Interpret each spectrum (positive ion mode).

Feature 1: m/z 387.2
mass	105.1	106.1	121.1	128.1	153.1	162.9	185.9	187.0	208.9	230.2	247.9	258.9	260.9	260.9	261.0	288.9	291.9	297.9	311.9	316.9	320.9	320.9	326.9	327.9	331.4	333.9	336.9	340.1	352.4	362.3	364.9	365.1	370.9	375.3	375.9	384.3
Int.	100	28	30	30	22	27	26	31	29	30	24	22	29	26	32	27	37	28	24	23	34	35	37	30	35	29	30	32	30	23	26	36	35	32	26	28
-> Best ion formula, uncertain: C22H27O6+. This scan alone may not settle the call. It comes off at 5.2 min.

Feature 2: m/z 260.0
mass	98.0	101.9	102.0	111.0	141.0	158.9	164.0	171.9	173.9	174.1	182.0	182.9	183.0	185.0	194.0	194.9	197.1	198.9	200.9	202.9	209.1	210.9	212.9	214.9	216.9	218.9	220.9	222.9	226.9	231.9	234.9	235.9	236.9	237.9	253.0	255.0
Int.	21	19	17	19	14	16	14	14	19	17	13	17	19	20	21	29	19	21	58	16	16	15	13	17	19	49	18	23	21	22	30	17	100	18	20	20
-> Likely inorganic or metal-containing ion. (p = 0.65). It comes off at 5.2 min.

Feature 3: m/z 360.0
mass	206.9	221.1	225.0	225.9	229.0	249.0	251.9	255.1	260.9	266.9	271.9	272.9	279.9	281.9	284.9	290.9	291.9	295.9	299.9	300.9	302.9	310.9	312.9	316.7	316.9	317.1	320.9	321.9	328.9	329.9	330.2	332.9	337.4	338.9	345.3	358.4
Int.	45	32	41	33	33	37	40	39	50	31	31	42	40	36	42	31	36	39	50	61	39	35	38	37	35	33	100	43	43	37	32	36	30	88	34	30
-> Likely inorganic or metal-containing ion. (p = 0.65). It comes off at 5.3 min.

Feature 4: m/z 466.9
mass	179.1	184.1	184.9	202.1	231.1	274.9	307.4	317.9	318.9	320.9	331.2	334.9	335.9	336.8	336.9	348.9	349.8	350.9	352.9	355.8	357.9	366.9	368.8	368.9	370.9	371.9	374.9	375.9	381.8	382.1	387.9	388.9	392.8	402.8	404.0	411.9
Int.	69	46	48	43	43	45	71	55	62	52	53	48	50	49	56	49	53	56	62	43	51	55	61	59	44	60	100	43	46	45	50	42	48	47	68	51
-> Likely inorganic or metal-containing ion. (p = 0.65). It comes off at 5.3 min.

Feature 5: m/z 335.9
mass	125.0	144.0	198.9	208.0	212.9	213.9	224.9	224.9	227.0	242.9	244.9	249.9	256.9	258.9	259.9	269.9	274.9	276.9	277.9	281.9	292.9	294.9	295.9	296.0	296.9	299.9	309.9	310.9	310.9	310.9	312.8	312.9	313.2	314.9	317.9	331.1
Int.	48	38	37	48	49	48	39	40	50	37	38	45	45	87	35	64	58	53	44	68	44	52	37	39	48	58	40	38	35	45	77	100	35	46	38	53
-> Likely inorganic or metal-containing ion. (p = 0.65). It comes off at 5.3 min.

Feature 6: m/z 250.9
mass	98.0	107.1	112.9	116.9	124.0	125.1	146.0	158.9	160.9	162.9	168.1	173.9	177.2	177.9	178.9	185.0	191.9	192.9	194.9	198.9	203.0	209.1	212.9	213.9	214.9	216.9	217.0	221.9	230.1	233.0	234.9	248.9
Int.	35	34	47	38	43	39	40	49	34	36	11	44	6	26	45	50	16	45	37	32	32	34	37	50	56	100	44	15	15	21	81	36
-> Likely inorganic or metal-containing ion. (p = 0.65). It comes off at 5.3 min.

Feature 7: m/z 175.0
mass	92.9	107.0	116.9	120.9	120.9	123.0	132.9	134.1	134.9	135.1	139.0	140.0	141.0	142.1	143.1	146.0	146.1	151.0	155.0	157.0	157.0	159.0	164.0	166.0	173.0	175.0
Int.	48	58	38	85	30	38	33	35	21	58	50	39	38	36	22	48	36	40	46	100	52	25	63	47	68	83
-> Likely inorganic or metal-containing ion. (p = 0.65). It comes off at 5.3 min.

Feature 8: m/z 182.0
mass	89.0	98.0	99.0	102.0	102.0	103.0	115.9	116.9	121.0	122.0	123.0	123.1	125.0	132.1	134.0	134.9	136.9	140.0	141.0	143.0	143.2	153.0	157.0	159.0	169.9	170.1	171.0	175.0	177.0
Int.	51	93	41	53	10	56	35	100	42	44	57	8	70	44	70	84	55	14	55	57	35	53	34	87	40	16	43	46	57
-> Likely inorganic or metal-containing ion. (p = 0.65). It comes off at 5.3 min.

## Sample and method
Organism or sample type: Homo sapiens
Mass spectrometer: maXis
Study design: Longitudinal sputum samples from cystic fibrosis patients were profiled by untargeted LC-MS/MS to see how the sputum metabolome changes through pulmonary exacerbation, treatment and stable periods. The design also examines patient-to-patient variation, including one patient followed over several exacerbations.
Run details: extract: ethyl acetate then methanol; clinical group: cystic fibrosis; material: sputum; method: Bruker maXis qTOF, positive mode, LC-MS/MS
Project: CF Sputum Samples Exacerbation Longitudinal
